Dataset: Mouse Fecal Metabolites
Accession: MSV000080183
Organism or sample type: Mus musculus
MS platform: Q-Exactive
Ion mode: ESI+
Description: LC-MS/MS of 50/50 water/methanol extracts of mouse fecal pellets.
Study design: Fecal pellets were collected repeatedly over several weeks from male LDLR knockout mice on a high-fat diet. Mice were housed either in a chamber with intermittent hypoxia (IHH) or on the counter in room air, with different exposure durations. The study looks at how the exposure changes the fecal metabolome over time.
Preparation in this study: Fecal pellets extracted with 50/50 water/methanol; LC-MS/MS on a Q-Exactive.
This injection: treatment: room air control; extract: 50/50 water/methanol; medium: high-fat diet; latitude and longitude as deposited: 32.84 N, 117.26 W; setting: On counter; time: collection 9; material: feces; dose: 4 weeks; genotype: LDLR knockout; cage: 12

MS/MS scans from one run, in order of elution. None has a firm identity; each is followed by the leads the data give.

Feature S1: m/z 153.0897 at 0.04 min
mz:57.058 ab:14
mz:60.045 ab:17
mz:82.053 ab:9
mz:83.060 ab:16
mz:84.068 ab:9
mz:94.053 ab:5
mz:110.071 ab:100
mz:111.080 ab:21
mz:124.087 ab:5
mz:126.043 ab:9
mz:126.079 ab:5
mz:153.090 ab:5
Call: Mass differences fit C2H2O to 111.080. By mass alone: 83.060 C4H7N2+.

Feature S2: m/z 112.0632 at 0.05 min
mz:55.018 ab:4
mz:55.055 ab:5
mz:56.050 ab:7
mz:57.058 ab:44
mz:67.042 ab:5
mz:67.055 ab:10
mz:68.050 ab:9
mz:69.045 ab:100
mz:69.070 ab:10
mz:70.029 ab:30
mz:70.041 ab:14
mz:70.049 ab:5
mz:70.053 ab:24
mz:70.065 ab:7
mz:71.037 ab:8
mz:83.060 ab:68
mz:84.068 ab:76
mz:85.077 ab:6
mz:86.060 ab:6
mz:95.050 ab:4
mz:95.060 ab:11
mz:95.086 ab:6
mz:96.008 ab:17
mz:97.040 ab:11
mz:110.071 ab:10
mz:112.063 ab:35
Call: Mass differences fit CO to 84.068, C2H2O to 70.053. By mass alone: 97.040 C4H5N2O+, 95.060 C5H7N2+, 83.060 C4H7N2+, 70.065 C4H8N+, 70.029 C3H4NO+, 69.045 C3H5N2+, 68.050 C4H6N+, 67.055 C5H7+, 56.050 C3H6N+.

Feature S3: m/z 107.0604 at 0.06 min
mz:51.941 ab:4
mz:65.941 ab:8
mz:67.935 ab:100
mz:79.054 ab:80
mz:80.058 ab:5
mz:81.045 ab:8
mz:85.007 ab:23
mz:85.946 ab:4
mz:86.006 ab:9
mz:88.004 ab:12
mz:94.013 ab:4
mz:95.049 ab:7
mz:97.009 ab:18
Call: Best ion formula, uncertain: C6H7N2+. Some main peaks are unassigned, so the spectrum may be mixed.

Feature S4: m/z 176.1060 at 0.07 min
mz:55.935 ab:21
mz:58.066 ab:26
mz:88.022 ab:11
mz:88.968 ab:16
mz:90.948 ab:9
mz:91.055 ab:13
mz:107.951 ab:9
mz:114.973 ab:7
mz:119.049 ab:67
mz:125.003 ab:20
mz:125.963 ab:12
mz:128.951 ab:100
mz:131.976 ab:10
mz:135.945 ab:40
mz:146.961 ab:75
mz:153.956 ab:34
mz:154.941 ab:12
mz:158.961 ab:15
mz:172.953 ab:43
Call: By mass alone: 91.055 C7H7+, 58.066 C3H8N+.

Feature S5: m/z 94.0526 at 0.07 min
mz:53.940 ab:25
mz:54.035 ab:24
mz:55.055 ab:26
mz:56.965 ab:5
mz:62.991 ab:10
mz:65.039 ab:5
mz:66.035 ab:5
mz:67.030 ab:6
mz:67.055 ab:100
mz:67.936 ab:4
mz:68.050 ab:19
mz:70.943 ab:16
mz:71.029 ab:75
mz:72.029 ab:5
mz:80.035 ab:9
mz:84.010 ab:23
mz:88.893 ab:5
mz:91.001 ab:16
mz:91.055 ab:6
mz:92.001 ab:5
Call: By mass alone: 67.030 C3H3N2+, 54.035 C3H4N+.

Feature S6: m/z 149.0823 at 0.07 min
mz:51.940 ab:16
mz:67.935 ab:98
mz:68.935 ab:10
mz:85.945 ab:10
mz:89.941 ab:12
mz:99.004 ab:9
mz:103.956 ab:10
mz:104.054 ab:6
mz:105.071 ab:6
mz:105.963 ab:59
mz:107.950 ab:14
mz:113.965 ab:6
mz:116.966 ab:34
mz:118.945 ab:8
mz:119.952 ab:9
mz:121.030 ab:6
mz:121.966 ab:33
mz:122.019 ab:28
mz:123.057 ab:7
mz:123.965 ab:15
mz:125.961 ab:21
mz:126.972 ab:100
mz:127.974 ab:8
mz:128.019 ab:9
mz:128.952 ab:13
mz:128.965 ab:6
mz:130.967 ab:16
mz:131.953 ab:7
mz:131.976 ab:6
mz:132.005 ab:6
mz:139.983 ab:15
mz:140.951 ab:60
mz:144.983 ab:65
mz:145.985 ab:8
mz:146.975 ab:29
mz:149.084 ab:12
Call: Reads as inorganic or metal-containing ion. This scan alone may not settle the call.

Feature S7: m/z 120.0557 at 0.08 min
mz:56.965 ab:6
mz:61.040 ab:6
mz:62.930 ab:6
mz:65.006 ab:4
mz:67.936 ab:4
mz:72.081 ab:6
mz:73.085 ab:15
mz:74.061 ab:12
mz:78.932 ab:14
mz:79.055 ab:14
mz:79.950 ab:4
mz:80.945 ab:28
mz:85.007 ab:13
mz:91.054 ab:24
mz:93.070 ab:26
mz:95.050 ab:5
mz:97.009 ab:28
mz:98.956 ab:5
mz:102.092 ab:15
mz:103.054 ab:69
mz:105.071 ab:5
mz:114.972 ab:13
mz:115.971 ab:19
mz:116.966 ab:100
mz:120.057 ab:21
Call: The ion is C6H6N3+. This scan alone may not settle the call. Some main peaks are unassigned, so the spectrum may be mixed.

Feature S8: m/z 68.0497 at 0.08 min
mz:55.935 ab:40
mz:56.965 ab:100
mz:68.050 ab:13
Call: Best ion formula, uncertain: C4H6N+. May be an in-source fragment. Some main peaks are unassigned, so the spectrum may be mixed.
